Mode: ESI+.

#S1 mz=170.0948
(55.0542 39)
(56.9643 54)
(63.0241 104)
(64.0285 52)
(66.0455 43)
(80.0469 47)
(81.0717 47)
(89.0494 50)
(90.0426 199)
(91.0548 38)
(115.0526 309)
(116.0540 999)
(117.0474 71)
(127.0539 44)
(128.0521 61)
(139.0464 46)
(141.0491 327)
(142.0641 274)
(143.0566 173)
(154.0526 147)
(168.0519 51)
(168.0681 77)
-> Ion formula probably C10H13NNa+. Another ion of the same compound would help confirm this. tR 4.9 min.

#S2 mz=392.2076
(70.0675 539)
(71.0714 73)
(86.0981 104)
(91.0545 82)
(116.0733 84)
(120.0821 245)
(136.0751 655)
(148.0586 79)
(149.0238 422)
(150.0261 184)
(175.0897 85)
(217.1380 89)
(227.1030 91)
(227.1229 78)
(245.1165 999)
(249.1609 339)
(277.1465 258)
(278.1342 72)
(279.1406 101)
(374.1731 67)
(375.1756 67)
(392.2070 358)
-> Ion formula probably C21H30NO6+. tR 4.9 min.
Peak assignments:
392.2070: C21H30NO6+ precursor
277.1465: C19H19NO+•
245.1165: C15H17O3+
149.0238: C8H5O3+
136.0751: C8H10NO+
91.0545: C7H7+

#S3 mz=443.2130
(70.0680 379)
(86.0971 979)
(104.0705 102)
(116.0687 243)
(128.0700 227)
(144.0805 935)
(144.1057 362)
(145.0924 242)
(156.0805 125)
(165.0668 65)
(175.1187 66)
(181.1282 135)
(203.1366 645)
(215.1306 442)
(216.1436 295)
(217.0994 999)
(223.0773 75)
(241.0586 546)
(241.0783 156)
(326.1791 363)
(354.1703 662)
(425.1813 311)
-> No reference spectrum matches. No formula scored well. Low-mass fragments fit 156.0805 C11H10N+, 144.0805 C10H10N+, 104.0705 C4H10NO2+, 86.0971 C5H12N+. tR 4.9 min.

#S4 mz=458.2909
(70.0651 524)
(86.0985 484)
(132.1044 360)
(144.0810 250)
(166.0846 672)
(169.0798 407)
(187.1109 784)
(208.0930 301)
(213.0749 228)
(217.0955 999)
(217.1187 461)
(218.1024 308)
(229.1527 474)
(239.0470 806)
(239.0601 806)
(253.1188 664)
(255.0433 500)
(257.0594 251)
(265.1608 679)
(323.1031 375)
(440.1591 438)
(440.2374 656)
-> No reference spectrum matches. No formula scored well. Low-mass fragments fit 144.0810 C10H10N+, 70.0651 C4H8N+. tR 4.9 min.

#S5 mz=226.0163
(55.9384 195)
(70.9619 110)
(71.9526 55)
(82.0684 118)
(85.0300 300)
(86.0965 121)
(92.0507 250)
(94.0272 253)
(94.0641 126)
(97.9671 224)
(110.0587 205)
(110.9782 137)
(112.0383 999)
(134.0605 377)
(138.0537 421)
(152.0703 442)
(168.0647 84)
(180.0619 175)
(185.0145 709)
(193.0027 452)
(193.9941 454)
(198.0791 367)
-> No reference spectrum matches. No formula scored well. Low-mass fragments fit 92.0507 C6H6N+. tR 4.9 min.

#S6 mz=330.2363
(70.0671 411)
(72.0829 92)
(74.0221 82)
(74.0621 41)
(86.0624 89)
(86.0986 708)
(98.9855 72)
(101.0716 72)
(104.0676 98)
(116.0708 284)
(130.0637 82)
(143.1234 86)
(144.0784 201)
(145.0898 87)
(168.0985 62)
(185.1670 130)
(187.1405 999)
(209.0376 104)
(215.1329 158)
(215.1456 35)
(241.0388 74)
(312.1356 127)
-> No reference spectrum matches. No formula scored well. Low-mass fragments fit 116.0708 C5H10NO2+, 101.0716 C4H9N2O+. tR 4.9 min.

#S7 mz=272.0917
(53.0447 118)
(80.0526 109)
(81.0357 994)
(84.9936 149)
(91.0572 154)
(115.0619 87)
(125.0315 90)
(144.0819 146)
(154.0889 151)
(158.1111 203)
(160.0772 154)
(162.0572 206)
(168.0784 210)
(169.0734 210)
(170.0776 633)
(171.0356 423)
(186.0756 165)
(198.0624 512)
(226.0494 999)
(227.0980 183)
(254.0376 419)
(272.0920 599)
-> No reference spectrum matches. No formula scored well. Losses from the precursor: C2H6O to 226.0494. Low-mass fragments fit 144.0819 C10H10N+. tR 4.9 min.

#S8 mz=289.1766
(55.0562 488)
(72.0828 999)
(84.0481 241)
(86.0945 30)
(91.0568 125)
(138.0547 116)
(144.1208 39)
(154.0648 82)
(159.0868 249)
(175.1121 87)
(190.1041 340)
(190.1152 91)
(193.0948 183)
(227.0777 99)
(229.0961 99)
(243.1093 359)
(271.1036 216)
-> Ion formula probably C13H25N2O5+. This spectrum alone may not be enough to confirm it. Much of the strong signal is not assigned to this ion. tR 4.9 min.

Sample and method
Source given for the study: vinegar
Instrument: Agilent 5977B,  TripleTOF5600
Material: commercial vinegar
Dataset: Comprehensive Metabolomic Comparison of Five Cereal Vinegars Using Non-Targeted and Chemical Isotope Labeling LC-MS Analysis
Tags: GC-MS, LC-MS
